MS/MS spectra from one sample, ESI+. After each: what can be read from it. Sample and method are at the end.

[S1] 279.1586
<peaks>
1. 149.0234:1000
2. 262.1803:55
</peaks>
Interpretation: Tentatively Dibutyl phthalate, CCCCOC(=O)c1ccccc1C(=O)OCCCC or a related isomer (C16H22O4, [M+H]+). Eluted at 420 s.
Peak assignments: 149.0234 C8H5O3+
Structure candidates for C16H22O4 [M+H]+, most likely first: Dibutyl phthalate, CCCCOC(=O)c1ccccc1C(=O)OCCCC, p=52%; Diisobutyl phthalate, CC(C)COC(=O)c1ccccc1C(=O)OCC(C)C, p=7%; MEHP, CCCCC(CC)COC(=O)c1ccccc1C(=O)O, p=5%; other, p=36%

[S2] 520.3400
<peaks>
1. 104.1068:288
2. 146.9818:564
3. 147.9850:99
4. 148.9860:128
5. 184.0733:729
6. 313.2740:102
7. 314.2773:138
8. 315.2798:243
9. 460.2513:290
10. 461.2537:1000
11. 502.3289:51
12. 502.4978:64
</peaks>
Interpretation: Ion formula C26H51NO7P+; adduct and structure open. Eluted at 433 s.

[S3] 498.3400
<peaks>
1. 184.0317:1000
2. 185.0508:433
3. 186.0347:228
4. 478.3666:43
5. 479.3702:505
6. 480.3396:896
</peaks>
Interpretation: Ion formula probably C27H48NO7+. This scan alone may not settle the call. Some main peaks are unassigned, so the spectrum may be mixed. Eluted at 437 s.

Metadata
Mass spectrometer: LTQ Velos ETD
Run type: pooled QC
Method: LC-MS/MS lipidomics positive mode
Project: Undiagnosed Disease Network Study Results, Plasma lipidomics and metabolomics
